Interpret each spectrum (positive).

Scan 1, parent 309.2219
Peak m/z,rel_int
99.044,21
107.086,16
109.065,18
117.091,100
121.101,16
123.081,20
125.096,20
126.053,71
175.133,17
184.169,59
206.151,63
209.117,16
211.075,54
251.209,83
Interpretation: Fragments with one fitting formula: 125.096 C8H13O+, 123.081 C8H11O+, 121.101 C9H13+, 117.091 C6H13O2+, 109.065 C7H9O+, 107.086 C8H11+, 99.044 C5H7O2+. Eluted at 174 s.

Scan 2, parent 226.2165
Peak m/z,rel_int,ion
95.086,6,C7H11+
99.044,7,
107.086,7,C8H11+
109.102,15,C8H13+
121.101,6,C9H13+
123.081,10,C8H11O+
125.096,9,C8H13O+
127.112,6,C8H15O+ (loss of C6H13N)
151.112,10,
167.070,11,
198.222,9,C13H28N+ (loss of CO)
208.206,6,C14H26N+ (loss of H2O)
209.154,11,
226.216,100,C14H28NO+ (precursor)
Interpretation: Best ion formula, uncertain: C14H28NO+. (p = 0.83). Eluted at 219 s.

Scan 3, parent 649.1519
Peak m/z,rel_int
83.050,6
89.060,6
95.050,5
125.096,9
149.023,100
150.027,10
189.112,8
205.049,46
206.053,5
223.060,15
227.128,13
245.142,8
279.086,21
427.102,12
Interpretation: Fragments with one fitting formula: 125.096 C8H13O+, 95.050 C6H7O+, 89.060 C4H9O2+, 83.050 C5H7O+. Tentative formulas, best first: C28H29N2O16+ 0.36. Eluted at 248 s.

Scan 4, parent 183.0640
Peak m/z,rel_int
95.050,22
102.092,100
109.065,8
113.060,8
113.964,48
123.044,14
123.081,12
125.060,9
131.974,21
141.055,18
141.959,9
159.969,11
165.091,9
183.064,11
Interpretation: Ion formula C9H11O4+; adduct and structure open. Some main peaks are unassigned, so the spectrum may be mixed. Eluted at 35 s.

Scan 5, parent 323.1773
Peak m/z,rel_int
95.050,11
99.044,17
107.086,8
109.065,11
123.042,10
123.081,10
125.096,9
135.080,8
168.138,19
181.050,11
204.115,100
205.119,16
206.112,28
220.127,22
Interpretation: Fragments with one fitting formula: 168.138 C10H18NO+, 135.080 C9H11O+, 125.096 C8H13O+, 123.081 C8H11O+, 109.065 C7H9O+, 107.086 C8H11+, 99.044 C5H7O2+, 95.050 C6H7O+. Eluted at 167 s.

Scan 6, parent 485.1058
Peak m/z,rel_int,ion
80.055,7,
87.045,19,C4H7O2+
89.060,68,C4H9O2+
95.050,7,C6H7O+
99.045,8,C5H7O2+
102.068,7,
125.096,6,C8H13O+
133.086,40,C6H13O3+
149.023,19,C8H5O3+
177.115,8,
263.053,9,C11H12NaO6+
337.089,88,C14H18NaO8+
338.093,17,
485.105,100,C22H22NaO11+ (precursor)
Interpretation: Best ion formula, uncertain: C22H22NaO11+. (p = 0.51). Eluted at 188 s.

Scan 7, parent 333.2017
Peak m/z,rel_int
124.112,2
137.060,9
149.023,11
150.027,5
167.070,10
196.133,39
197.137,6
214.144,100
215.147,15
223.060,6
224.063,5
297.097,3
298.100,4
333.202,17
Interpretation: Tentative formulas, best first: C15H29N2O6+ 0.62. The first would be C15H28N2O6 as [M+H]+. Under C15H29N2O6+: main product ions: 214.144 C11H20NO3+, 196.133 C11H18NO2+, 167.070 C9H11O3+, 149.023 C8H5O3+, 137.060 C8H9O2+. Eluted at 113 s.

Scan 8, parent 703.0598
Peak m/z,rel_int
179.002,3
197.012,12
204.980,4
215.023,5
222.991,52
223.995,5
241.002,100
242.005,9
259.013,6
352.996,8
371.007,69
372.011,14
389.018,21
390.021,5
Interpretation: Tentative formulas, best first: C30H23O18S+ 0.12. Eluted at 103 s.

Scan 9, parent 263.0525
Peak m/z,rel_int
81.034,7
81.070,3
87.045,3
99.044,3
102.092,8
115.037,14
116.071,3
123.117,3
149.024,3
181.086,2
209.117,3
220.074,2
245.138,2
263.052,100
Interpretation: Fragments with one fitting formula: 116.071 C5H10NO2+, 102.092 C5H12NO+, 99.044 C5H7O2+, 87.045 C4H7O2+, 81.070 C6H9+, 81.034 C5H5O+. Eluted at 111 s.

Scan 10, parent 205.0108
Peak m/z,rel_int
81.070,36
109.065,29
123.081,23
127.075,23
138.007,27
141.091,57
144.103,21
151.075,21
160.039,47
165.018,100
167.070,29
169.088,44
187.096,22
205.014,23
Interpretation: Ion formula C8H6NaO5+; adduct and structure open. Another ion of the same compound would help confirm this. Some main peaks are unassigned, so the spectrum may be mixed. Eluted at 49 s.

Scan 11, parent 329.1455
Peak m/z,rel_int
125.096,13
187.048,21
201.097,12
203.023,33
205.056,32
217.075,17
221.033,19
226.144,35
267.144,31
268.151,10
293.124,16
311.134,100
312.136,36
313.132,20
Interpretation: Mass differences fit H2O to 311.134, 2 H2O to 293.124. Fragments with one fitting formula: 125.096 C8H13O+. Eluted at 58 s.

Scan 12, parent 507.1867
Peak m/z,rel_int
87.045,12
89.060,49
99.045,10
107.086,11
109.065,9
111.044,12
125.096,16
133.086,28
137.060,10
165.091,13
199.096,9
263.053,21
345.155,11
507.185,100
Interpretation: Fragments with one fitting formula: 133.086 C6H13O3+, 125.096 C8H13O+, 111.044 C6H7O2+, 109.065 C7H9O+, 107.086 C8H11+, 99.045 C5H7O2+, 89.060 C4H9O2+, 87.045 C4H7O2+. Eluted at 211 s.

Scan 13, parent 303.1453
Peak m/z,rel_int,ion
89.060,39,C4H9O2+
95.086,14,C7H11+
123.081,21,C8H11O+
137.060,15,C8H9O2+
151.039,9,C8H7O3+
151.075,35,C9H11O2+
153.091,9,C9H13O2+
179.070,19,
197.081,87,C10H13O4+
198.084,12,
215.128,100,C11H19O4+ (loss of C3H4O3)
223.096,12,C12H15O4+ (loss of C2H8O3)
239.128,10,C13H19O4+ (loss of CH2O2 + H2O)
285.133,16,C14H21O6+ (loss of H2O)
Interpretation: Best ion formula, uncertain: C14H23O7+. (p = 0.65). Eluted at 141 s.

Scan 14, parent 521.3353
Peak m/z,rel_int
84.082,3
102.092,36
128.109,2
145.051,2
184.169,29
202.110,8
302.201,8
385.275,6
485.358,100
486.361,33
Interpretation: Mass differences fit HCl to 485.358. Fragments with one fitting formula: 102.092 C5H12NO+. Eluted at 73 s.

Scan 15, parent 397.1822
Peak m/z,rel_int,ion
81.070,8,C6H9+
123.044,16,C7H7O2+
147.044,8,C9H7O2+
161.057,23,C8H10NaO2+
165.055,6,C9H9O3+
175.039,20,C10H7O3+
177.055,7,C10H9O3+
185.115,13,C8H18NaO3+
209.117,8,C12H17O3+
245.117,18,C15H17O3+
322.174,7,
323.182,14,C16H28NaO5+ (loss of C2H2O3)
327.086,9,
397.182,100,C18H30NaO8+ (precursor)
Interpretation: Best ion formula, uncertain: C18H30NaO8+. Another ion of the same compound would help confirm this. (p = 0.55). Eluted at 235 s.

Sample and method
Listed for the study as a whole: Homo sapiens, environmental samples
Acquired on: Orbitrap (Q-Exactive)
Preparation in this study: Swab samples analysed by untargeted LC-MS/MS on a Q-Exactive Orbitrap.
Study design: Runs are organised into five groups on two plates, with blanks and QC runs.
Material: swab
Repository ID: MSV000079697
